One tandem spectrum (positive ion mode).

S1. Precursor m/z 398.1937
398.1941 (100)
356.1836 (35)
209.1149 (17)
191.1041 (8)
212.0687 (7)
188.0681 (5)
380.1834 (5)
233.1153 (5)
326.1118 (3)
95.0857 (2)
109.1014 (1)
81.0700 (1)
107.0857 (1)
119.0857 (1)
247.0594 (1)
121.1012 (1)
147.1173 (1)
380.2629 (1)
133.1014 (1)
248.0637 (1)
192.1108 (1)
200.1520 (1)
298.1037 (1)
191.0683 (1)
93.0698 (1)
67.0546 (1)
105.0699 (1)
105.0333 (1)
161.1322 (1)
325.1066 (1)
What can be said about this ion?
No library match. Tentative formulas, best first: C21H29NNaO5+ (score 0.49, explains 92%). Mass differences fit H2O to 380.1834, C2H2O to 356.1836. Observed at 347 s.

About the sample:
Source given for the study: environmental samples
Mass spectrometer: Q Exactive
Method: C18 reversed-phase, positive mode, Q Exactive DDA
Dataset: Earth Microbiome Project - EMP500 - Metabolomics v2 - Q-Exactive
